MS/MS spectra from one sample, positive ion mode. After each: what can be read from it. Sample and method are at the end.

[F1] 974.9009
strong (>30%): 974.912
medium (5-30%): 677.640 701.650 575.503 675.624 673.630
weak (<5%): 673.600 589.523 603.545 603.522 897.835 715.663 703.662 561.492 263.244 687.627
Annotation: Ion formula probably C62H118NO6+. What was isolated is the M+2 isotope of that ion. Observed at 11.5 min.

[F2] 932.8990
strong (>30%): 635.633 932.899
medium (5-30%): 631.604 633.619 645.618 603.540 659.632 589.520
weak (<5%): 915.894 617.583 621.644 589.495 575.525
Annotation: Ion C60H118NO5+, likely [M+NH4]+ of C60H114O5; structure open. Observed at 11.7 min.
Fragment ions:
932.899 precursor
659.632 C44H83O3+
645.618 C43H81O3+
635.633 C42H83O3+
633.619 C42H81O3+
631.604 C42H79O3+

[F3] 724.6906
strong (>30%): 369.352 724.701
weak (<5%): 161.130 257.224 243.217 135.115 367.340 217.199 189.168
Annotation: No confident formula. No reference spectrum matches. Observed at 11.8 min.

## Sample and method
Sample metadata: run type: pooled QC
Dataset: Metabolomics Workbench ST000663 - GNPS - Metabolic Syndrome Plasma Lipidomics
Keywords: Metabolomics Workbench, ST000663, MS analysis
MassIVE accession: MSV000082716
